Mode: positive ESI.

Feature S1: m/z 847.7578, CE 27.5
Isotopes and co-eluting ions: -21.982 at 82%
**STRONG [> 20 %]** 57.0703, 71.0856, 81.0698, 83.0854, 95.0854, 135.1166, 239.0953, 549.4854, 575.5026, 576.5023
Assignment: Best ion formula, uncertain: C53H100NO6+. Retention 26.1 min.

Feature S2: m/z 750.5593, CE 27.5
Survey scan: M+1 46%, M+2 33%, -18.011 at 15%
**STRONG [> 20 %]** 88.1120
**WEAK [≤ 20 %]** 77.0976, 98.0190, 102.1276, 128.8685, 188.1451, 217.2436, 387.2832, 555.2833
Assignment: Low-mass fragments fit 102.1276 C6H16N+, 88.1120 C5H14N+. Retention 26.1 min.

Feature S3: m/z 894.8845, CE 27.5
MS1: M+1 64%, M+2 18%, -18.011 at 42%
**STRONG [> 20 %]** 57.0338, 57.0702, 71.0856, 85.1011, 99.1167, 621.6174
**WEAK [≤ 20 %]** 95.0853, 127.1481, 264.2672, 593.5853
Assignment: Low-mass fragments fit 127.1481 C9H19+, 99.1167 C7H15+, 95.0853 C7H11+, 85.1011 C6H13+, 71.0856 C5H11+, 57.0702 C4H9+, 57.0338 C3H5O+. Retention 26.2 min.

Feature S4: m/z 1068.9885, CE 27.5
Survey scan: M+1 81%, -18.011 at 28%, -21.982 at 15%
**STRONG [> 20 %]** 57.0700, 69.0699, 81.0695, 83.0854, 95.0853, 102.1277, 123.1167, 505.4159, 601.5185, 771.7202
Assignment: The ion is C69H130NO6+. Likely class: Glycerolipids. A better scan would help confirm this. Retention 26.1 min.
Assigned peaks: 771.7202 C51H95O4+ | 601.5185 C39H69O4+ | 123.1167 C9H15+ | 95.0853 C7H11+ | 83.0854 C6H11+ | 81.0695 C6H9+ | 69.0699 C5H9+ | 57.0700 C4H9+

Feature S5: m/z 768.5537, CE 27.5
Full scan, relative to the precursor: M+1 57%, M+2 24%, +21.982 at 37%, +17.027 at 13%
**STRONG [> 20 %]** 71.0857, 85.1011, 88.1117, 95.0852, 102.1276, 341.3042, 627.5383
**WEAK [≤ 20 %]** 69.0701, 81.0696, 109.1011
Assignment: Best ion formula, uncertain: C43H79NO8P+. Retention 26.1 min.
Assigned peaks: 341.3042 C21H41O3+ | 109.1011 C8H13+ | 102.1276 C6H16N+ | 95.0852 C7H11+ | 88.1117 C5H14N+ | 85.1011 C6H13+ | 81.0696 C6H9+ | 71.0857 C5H11+ | 69.0701 C5H9+

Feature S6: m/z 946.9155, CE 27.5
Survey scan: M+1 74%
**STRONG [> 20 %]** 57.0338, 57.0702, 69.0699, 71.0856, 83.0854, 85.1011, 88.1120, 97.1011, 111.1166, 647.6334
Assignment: Best ion formula, uncertain: C61H120NO5+. Another ion of the same compound would help confirm this. Retention 26.2 min.
Assigned peaks: 647.6334 C43H83O3+ | 111.1166 C8H15+ | 97.1011 C7H13+ | 88.1120 C5H14N+ | 85.1011 C6H13+ | 83.0854 C6H11+ | 71.0856 C5H11+ | 69.0699 C5H9+ | 57.0702 C4H9+ | 57.0338 C3H5O+

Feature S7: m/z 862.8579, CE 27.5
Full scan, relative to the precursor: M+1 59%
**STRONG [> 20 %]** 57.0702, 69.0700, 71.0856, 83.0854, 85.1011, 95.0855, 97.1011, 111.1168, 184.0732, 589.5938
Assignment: Low-mass fragments fit 111.1168 C8H15+, 97.1011 C7H13+, 95.0855 C7H11+, 85.1011 C6H13+, 83.0854 C6H11+, 71.0856 C5H11+, 69.0700 C5H9+, 57.0702 C4H9+. Retention 26.1 min.

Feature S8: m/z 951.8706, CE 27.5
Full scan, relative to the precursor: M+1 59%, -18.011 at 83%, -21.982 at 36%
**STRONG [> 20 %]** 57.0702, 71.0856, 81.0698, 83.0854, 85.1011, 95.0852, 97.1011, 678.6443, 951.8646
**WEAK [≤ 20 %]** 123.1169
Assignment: Low-mass fragments fit 123.1169 C9H15+, 97.1011 C7H13+, 95.0852 C7H11+, 85.1011 C6H13+, 83.0854 C6H11+, 81.0698 C6H9+, 71.0856 C5H11+, 57.0702 C4H9+. Retention 26.1 min.

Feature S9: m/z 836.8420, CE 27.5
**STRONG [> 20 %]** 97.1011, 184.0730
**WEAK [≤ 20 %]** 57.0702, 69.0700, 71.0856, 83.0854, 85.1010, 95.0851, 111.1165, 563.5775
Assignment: Low-mass fragments fit 111.1165 C8H15+, 97.1011 C7H13+, 95.0851 C7H11+, 85.1010 C6H13+, 83.0854 C6H11+, 71.0856 C5H11+, 69.0700 C5H9+, 57.0702 C4H9+. The spectrum may be mixed. Retention 26.1 min.

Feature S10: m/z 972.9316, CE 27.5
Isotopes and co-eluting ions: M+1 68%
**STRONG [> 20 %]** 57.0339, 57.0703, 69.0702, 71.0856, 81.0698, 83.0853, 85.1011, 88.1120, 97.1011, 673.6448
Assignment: Best ion formula, uncertain: C63H122NO5+. Another ion of the same compound would help confirm this. Retention 26.2 min.
Assigned peaks: 97.1011 C7H13+ | 88.1120 C5H14N+ | 85.1011 C6H13+ | 83.0853 C6H11+ | 81.0698 C6H9+ | 71.0856 C5H11+ | 69.0702 C5H9+ | 57.0703 C4H9+ | 57.0339 C3H5O+

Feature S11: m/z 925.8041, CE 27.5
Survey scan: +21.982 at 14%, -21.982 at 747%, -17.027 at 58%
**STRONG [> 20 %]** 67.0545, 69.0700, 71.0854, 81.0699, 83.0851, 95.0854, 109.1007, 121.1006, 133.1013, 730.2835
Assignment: The ion is C59H106NO6+. Likely class: Glycerolipids. The selected precursor is its M+1 isotope peak. Retention 26.1 min.

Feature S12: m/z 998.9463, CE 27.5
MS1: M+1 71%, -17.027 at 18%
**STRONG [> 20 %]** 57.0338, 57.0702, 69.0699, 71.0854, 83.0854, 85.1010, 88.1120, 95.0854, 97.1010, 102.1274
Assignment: Best ion formula, uncertain: C65H124NO5+. Another ion of the same compound would help confirm this. Retention 26.1 min.
Assigned peaks: 102.1274 C6H16N+ | 97.1010 C7H13+ | 95.0854 C7H11+ | 88.1120 C5H14N+ | 85.1010 C6H13+ | 83.0854 C6H11+ | 71.0854 C5H11+ | 69.0699 C5H9+ | 57.0702 C4H9+ | 57.0338 C3H5O+

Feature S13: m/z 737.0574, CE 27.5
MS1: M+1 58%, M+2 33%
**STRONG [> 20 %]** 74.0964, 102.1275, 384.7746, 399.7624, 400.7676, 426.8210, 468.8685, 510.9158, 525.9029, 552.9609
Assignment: Low-mass fragments fit 102.1275 C6H16N+, 74.0964 C4H12N+. Retention 26.1 min.

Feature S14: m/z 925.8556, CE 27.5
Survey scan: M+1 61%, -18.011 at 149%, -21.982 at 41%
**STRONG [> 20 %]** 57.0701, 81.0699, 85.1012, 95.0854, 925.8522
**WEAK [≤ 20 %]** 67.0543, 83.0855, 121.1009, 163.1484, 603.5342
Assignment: Low-mass fragments fit 163.1484 C12H19+, 121.1009 C9H13+, 95.0854 C7H11+, 85.1012 C6H13+, 83.0855 C6H11+, 81.0699 C6H9+, 67.0543 C5H7+, 57.0701 C4H9+. Retention 26.1 min.

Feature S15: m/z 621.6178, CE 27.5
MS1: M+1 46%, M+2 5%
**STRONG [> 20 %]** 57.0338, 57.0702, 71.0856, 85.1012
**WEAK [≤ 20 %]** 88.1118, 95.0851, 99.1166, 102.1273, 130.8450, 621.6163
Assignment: Tentative formulas, best first: C41H81O3+ 0.85. Top candidate: [M+H]+ of C41H80O3. If C41H81O3+: main product ions: 99.1166 C7H15+, 95.0851 C7H11+, 85.1012 C6H13+, 71.0856 C5H11+, 57.0702 C4H9+, 57.0338 C3H5O+. Retention 26.2 min.

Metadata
Acquired on: Thermo Q Exactive Orbitrap
Method: positive mode
Run type: pooled QC
Sample metadata: genotype: WT; material: Heart; treatment: Control Diet; chromatography: Reversed phase; Imtakt Cadenza CD-C18 (150 x 2.1mm, 3um)
Title: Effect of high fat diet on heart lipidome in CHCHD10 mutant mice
